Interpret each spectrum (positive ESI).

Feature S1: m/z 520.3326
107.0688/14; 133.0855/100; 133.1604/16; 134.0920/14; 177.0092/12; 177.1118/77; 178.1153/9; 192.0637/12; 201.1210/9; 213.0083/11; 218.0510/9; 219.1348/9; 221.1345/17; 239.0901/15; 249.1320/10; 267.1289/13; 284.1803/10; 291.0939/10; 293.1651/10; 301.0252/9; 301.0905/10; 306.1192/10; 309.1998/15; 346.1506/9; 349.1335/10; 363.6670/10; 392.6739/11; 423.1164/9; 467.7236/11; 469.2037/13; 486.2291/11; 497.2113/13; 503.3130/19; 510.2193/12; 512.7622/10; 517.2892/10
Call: Likely undecaethylene glycol, OCCOCCOCCOCCOCCOCCOCCOCCOCCOCCOCCO (C22H46O12, [M+NH4]+). RT 3.1 min.
Peaks: 133.0855 = C6H13O3+ | 177.1118 = C8H17O4+ | 218.0510 = C4H12NO9+ | 239.0901 = C12H15O5+ | 249.1320 = C11H21O6+ | 291.0939 = C8H19O11+ | 349.1335 = C11H25O12+
Chance of each structure for C22H46O12 [M+NH4]+: undecaethylene glycol, OCCOCCOCCOCCOCCOCCOCCOCCOCCOCCOCCO, p=0.85 | none of these, p=0.15

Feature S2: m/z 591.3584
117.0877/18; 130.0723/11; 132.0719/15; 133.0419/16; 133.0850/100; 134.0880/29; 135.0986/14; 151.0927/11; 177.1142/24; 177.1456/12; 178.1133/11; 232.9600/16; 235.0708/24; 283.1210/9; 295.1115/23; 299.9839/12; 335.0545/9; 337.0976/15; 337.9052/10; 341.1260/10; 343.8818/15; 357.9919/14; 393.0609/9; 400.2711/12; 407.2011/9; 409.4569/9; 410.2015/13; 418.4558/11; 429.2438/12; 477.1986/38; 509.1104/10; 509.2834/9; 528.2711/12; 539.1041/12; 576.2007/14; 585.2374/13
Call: Best ion formula, uncertain: C26H55O14+. This scan alone may not settle the call. Some main peaks are unassigned, so the spectrum may be mixed. RT 3.3 min.

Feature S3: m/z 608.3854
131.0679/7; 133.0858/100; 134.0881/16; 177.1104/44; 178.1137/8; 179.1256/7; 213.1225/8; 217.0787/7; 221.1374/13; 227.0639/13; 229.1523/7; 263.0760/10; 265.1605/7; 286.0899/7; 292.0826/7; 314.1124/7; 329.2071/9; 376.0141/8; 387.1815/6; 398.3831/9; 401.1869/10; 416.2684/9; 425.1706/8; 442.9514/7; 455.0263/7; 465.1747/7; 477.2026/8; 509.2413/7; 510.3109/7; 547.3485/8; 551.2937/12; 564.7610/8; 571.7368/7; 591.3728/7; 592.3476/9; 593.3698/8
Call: Likely HO-PEG13-OH, OCCOCCOCCOCCOCCOCCOCCOCCOCCOCCOCCOCCOCCO (C26H54O14, [M+NH4]+). Class: Organooxygen compounds. RT 3.3 min.
Peaks: 133.0858 = C6H13O3+ | 221.1374 = C10H21O5+ | 263.0760 = C10H15O8+ | 265.1605 = C19H21O+
Chance of each structure for C26H54O14 [M+NH4]+: HO-PEG13-OH, OCCOCCOCCOCCOCCOCCOCCOCCOCCOCCOCCOCCOCCO, p=0.86 | none of these, p=0.14

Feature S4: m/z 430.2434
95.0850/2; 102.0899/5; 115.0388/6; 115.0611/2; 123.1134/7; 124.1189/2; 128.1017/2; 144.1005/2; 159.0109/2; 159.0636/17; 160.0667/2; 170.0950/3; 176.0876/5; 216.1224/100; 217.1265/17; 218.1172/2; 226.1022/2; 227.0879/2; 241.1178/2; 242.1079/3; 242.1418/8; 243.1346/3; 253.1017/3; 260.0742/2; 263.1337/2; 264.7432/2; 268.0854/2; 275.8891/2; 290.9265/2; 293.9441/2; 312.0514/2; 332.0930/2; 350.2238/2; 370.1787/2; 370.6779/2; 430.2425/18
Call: Best ion formula, uncertain: C21H36NO8+. This scan alone may not settle the call. RT 3.3 min.
Peaks: 115.0388 = C5H7O3+ | 216.1224 = C10H18NO4+ | 430.2425 = C21H36NO8+ (precursor)

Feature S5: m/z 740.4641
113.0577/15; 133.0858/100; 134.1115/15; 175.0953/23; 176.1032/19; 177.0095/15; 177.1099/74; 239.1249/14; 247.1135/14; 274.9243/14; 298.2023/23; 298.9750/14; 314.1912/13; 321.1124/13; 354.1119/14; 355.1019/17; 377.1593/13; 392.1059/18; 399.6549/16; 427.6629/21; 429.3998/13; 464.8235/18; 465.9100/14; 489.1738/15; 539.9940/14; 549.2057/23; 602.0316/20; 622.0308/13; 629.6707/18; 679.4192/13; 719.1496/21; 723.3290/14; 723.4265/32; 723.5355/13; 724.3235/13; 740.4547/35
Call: Best ion formula, uncertain: C32H70NO17+. Some main peaks are unassigned, so the spectrum may be mixed. RT 3.5 min.

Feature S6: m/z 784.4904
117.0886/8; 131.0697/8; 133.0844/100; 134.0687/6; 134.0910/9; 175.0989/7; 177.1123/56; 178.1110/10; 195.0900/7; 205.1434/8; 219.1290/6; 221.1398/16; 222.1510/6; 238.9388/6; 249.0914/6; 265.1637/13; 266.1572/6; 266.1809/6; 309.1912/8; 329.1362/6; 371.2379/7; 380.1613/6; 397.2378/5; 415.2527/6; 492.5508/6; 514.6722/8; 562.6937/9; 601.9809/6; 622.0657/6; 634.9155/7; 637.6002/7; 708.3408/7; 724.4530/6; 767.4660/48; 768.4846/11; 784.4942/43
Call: Best ion formula, uncertain: C34H74NO18+. RT 3.5 min.
Peaks: 131.0697 = C6H11O3+ | 177.1123 = C8H17O4+ | 205.1434 = C10H21O4+ | 221.1398 = C10H21O5+ | 249.0914 = C17H13O2+ | 265.1637 = C12H25O6+ | 309.1912 = C14H29O7+ | 329.1362 = C19H21O5+ | 371.2379 = C27H31O+ | 397.2378 = C25H33O4+ | 415.2527 = C18H39O10+ | 767.4660 = C34H71O18+ | 784.4942 = C34H74NO18+ (precursor)

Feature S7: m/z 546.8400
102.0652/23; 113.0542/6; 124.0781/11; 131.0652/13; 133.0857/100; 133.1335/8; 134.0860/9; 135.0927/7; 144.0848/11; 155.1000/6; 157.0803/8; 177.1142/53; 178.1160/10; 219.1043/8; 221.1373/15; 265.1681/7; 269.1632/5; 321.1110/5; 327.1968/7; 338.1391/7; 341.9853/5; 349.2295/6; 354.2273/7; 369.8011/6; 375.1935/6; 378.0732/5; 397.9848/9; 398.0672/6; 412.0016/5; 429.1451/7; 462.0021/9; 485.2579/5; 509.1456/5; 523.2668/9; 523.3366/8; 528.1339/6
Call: Fragments with one fitting formula: 133.1335 C6H17N2O+, 102.0652 C3H8N3O+. RT 3.8 min.

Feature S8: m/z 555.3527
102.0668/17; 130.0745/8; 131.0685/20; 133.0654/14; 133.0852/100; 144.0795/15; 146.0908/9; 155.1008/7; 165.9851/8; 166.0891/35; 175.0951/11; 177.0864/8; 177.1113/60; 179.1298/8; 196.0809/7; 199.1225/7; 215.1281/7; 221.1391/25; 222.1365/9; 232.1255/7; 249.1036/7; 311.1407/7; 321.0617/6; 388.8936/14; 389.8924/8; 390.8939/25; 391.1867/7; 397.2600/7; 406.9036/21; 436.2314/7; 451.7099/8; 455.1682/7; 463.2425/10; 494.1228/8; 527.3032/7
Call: Best ion formula, uncertain: C30H51O9+. RT 3.8 min.
Peaks: 133.0654 = C9H9O+ | 133.0852 = C6H13O3+ | 177.1113 = C8H17O4+ | 215.1281 = C11H19O4+ | 221.1391 = C10H21O5+ | 397.2600 = C22H37O6+
Chance of each structure for C30H50O9 [M+H]+: O=C(CCCCCCCCCCOc1ccccc1)OCC1COCCOCCOCCOCCOCCO1, p=0.13 | CCCCCCCCCCc1ccc(OCC2COCCOCCOCCOCCOCCO2)c(C(=O)O)c1, p=0.07 | none of these, p=0.80

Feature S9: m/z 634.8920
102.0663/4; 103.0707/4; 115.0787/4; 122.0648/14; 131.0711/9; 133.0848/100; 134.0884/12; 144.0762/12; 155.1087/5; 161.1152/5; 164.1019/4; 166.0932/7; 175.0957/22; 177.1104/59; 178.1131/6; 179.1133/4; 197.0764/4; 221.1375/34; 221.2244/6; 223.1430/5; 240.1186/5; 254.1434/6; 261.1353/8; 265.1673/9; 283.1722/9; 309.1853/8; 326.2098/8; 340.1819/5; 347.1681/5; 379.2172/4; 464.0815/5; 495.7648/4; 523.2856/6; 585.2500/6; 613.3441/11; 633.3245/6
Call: Fragments with one fitting formula: 144.0762 C5H10N3O2+, 131.0711 C6H11O3+. RT 3.9 min.

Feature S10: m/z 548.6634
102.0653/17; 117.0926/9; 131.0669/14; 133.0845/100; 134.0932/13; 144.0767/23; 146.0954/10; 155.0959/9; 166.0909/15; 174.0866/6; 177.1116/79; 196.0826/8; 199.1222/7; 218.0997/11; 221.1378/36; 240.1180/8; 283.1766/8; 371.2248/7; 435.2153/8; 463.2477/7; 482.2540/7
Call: Fragments with one fitting formula: 174.0866 C6H12N3O3+, 102.0653 C3H8N3O+. RT 4.1 min.

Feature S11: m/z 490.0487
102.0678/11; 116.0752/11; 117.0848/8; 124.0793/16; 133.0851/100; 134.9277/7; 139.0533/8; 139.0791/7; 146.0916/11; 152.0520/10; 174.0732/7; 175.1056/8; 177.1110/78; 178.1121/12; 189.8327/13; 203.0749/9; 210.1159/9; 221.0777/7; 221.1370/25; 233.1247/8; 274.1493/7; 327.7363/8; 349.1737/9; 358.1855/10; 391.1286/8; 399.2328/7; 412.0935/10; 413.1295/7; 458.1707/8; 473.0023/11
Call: Ranked ion formulas (unconfirmed): C13H19N5NaO10P2+ (score 0.13, explains 67%). Fragments with one fitting formula: 146.0916 C5H12N3O2+. RT 4.2 min.

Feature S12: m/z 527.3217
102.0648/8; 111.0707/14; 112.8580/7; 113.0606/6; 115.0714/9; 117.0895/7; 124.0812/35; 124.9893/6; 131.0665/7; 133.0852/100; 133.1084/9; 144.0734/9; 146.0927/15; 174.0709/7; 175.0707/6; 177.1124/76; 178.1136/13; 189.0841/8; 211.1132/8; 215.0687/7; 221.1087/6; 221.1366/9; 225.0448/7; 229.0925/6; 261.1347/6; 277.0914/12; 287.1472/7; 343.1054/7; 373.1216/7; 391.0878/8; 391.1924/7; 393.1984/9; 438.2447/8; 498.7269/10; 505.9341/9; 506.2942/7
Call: Best ion formula, uncertain: C28H47O9+. RT 4.3 min.
Peaks: 113.0606 = C6H9O2+ | 133.0852 = C6H13O3+ | 177.1124 = C8H17O4+ | 211.1132 = C15H15O+ | 229.0925 = C7H17O8+ | 261.1347 = C12H21O6+ | 277.0914 = C11H17O8+ | 287.1472 = C14H23O6+

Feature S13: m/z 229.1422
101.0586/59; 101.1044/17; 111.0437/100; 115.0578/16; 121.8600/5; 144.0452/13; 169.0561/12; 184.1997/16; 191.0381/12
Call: Composition C12H21O4+; not identified further. This scan alone may not settle the call. RT 4.6 min.
Peaks: 101.0586 = C5H9O2+ | 111.0437 = C6H7O2+
Chance of each structure for C12H20O4 [M+H]+: 1,8-dioxacyclotetradecane-2,7-dione, O=C1CCCCC(=O)OCCCCCCO1, p=0.32 | C=CCCCCOC(=O)CCCCC(=O)O (in silico), p=0.05 | 6-cyclohexyloxy-6-oxohexanoic acid, O=C(O)CCCCC(=O)OC1CCCCC1, p=0.03 | none of these, p=0.60

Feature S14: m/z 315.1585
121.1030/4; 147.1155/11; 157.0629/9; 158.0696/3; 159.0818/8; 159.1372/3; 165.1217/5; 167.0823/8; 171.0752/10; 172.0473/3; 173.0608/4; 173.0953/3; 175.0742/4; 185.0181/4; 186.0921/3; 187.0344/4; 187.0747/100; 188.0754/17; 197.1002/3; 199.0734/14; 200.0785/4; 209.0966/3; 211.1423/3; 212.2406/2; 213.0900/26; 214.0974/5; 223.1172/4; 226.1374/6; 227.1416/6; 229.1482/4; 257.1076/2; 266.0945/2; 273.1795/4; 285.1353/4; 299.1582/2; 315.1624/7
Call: Tentatively CC(=O)c1ccc2c(c1)C(=O)CC1C(C)(C(=O)O)CCCC21C (C19H22O4, [M+H]+). Class: Prenol lipids. RT 4.7 min.
Peaks: 159.0818 = C11H11O+ | 175.0742 = C11H11O2+ | 187.0747 = C12H11O2+ | 213.0900 = C14H13O2+ | 227.1416 = C16H19O+ | 315.1624 = C19H23O4+ (precursor)
Chance of each structure for C19H22O4 [M+H]+: CC(=O)c1ccc2c(c1)C(=O)CC1C(C)(C(=O)O)CCCC21C, p=0.56 | none of these, p=0.44

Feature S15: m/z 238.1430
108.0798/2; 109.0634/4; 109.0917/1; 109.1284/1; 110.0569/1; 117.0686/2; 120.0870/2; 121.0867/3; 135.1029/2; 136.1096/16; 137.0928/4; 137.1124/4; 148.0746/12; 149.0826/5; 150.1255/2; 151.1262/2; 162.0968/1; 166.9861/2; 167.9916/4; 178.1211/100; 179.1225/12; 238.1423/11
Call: Composition C13H20NO3+; not identified further. This scan alone may not settle the call. RT 4.7 min.

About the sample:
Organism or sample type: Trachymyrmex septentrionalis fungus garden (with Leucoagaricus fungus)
Acquired on: maXis
Material: fungus garden
Method: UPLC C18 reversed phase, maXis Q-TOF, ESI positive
Extract: dichloromethane-methanol 2:1
Health: healthy
Setting: North Carolina (colony collection site)
Latitude and longitude as deposited: 34.92 N, 79.35 W
Study: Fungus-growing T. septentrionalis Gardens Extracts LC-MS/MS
